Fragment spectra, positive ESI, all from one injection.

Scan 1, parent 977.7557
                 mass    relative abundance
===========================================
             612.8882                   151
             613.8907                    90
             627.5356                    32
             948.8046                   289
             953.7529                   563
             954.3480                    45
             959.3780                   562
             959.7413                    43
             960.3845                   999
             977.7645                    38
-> Composition C63H102NaO6+; not identified further. Another ion of the same compound would help confirm this. Much of the strong signal is not assigned to this ion. Elutes at 10.4 min.

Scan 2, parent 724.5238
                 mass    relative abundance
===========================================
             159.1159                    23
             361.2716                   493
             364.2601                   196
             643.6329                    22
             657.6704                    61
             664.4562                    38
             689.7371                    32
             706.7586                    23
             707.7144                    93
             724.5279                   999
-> A weak lead: PE O-34:2, C39H76NO7P, [M+Na]+. (p = 0.58). Elutes at 10.4 min.
Peaks: 159.1159 C12H15+; 724.5279 C39H76NNaO7P+ (precursor)

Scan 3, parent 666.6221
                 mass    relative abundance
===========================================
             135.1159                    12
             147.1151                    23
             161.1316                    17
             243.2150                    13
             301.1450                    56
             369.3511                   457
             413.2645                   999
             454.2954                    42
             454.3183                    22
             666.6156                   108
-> Tentative composition C45H80NO2+. A better scan would help confirm this. Much of the strong signal is not assigned to this ion. Elutes at 10.8 min.

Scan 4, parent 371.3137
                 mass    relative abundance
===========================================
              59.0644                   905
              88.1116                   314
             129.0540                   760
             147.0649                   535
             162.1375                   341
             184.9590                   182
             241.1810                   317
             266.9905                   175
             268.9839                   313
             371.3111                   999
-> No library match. No formula scored well. By mass alone: 88.1116 C5H14N+. Elutes at 10.7 min.

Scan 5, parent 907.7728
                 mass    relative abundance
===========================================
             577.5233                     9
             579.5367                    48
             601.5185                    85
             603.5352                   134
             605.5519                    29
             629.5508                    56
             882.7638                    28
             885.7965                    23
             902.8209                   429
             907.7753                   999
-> Tentative composition C57H104NaO6+. Elutes at 10.6 min.

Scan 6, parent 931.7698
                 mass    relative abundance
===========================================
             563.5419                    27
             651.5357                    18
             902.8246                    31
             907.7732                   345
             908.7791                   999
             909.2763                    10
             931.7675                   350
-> Tentative composition C59H104NaO6+. Elutes at 10.7 min.
Peaks: 908.7791 C59H104O6+•; 931.7675 C59H104NaO6+ (precursor)

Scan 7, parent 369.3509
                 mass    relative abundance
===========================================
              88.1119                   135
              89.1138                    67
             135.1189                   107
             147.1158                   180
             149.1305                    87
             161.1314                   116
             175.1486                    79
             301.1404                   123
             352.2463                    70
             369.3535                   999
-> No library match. No formula scored well. By mass alone: 88.1119 C5H14N+. Elutes at 10.6 min.

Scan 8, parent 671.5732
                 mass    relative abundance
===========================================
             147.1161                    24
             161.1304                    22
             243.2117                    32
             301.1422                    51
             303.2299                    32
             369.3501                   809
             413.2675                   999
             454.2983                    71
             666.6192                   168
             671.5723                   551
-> Tentative composition C45H76NaO2+. Another ion of the same compound would help confirm this. Elutes at 10.8 min.

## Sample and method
Organism or sample type: Mus musculus
Method: QTOF positive mode
Time: 1 year old
Material: retinal tissue
Sex: female
Dataset: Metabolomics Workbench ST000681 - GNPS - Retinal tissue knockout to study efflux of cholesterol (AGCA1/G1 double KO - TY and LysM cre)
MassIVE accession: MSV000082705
